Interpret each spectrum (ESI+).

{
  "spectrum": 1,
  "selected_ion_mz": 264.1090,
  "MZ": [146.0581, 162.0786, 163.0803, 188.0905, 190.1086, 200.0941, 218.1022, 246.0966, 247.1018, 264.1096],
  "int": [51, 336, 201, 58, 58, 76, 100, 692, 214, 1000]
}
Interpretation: Precursor loses CH2O2 + H2O to 200.0941. Formula: undetermined. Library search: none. Observed at 32 s.

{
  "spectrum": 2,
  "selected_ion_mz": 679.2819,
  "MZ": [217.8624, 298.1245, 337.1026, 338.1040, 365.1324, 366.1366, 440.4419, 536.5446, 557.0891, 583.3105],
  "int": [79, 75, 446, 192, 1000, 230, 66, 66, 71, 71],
  "ann": ["", "C21H16NO+", "", "", "", "", "", "", "", "C38H39N4O2+ (loss of HClN2O2)"]
}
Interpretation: Best ion formula, uncertain: C38H40ClN6O4+. Observed at 284 s.
Possible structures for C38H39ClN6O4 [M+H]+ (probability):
  Cc1c(COc2ccc3c(c2C#N)CCC3N2CCC(C(=O)O)C2)cccc1-c1cccc(NC(=O)c2nc3c(n2C)CCN(C)C3)c1Cl: 0.22
  not listed: 0.78

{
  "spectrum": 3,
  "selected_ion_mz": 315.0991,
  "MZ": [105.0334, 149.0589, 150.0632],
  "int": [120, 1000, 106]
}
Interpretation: Ranked ion formulas (unconfirmed): C16H15N2O5+ (59% of fragment height). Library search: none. Observed at 197 s.

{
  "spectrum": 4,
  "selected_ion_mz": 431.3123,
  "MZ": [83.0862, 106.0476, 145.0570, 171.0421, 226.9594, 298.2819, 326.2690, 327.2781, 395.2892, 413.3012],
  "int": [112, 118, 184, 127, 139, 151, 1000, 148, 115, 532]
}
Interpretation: Precursor loses H2O to 413.3012. By mass alone: 83.0862 C6H11+. Ranked ion formulas (unconfirmed): C22H43N2O6+ (48% of fragment height). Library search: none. Observed at 363 s.

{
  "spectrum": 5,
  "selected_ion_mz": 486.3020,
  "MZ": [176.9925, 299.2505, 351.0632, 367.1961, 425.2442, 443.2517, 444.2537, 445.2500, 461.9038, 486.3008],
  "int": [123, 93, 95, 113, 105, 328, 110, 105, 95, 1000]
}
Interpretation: Formula: undetermined. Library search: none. Observed at 395 s.

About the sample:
Sample origin: Homo sapiens
Acquired on: impact
Study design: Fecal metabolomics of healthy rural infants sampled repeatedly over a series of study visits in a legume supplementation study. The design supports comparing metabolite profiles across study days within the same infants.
Extract: ethanol-water (9:1)
Clinical group: healthy
Method: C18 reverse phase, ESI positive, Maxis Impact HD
Time: day 0
Material: feces
Study: Malawi Legume Study
Keywords: Stool, metabolomics
